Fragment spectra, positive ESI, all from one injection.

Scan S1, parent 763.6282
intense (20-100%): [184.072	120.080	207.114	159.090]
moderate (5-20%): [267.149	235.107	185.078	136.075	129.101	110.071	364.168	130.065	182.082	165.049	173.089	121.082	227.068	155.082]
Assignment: Low-mass fragments fit 130.065 C9H8N+. No formula scored well. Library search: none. Observed at 5.0 min.

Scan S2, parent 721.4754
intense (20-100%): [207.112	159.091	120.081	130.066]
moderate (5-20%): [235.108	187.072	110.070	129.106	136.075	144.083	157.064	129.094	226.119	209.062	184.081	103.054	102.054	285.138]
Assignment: Low-mass fragments fit 130.066 C9H8N+, 120.081 C8H10N+, 102.054 C4H8NO2+. No formula scored well. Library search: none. Observed at 5.6 min.

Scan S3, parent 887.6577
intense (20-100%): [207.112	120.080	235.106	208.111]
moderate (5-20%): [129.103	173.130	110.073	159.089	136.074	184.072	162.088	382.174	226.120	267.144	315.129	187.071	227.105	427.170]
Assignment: Best ion formula, uncertain: C48H91N2O12+. Another ion of the same compound would help confirm this. Estimated probability 0.51. Observed at 5.6 min.

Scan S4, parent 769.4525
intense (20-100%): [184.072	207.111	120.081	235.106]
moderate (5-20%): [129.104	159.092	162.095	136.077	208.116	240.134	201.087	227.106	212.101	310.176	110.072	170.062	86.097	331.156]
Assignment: Low-mass fragments fit 120.081 C8H10N+, 86.097 C5H12N+. No formula scored well. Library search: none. Observed at 5.8 min.

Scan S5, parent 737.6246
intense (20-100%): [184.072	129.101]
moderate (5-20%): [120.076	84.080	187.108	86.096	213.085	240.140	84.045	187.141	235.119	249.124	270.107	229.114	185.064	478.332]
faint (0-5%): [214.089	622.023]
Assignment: Low-mass fragments fit 86.096 C5H12N+, 84.080 C5H10N+, 84.045 C4H6NO+. No formula scored well. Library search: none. Observed at 5.9 min.

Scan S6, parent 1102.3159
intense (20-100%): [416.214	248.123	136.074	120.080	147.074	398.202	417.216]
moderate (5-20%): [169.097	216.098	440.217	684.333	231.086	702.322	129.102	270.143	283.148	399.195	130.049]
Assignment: Low-mass fragments fit 147.074 C5H11N2O3+. No formula scored well. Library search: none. Observed at 6.0 min.

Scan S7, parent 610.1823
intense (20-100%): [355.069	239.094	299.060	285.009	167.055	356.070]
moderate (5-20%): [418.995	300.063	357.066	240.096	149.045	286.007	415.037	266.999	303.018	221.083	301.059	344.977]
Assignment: Reads as siloxane background ion. Estimated probability 0.95. Observed at 10.5 min.

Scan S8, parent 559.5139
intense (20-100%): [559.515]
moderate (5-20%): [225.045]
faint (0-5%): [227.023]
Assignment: Ion formula C34H68N2NaO2+; adduct and structure open. Another ion of the same compound would help confirm this. Observed at 11.2 min.

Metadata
Instrument: maXis
Study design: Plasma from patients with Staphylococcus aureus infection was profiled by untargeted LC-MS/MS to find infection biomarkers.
Run type: blank
Title: S aureus infection biomarkers
MassIVE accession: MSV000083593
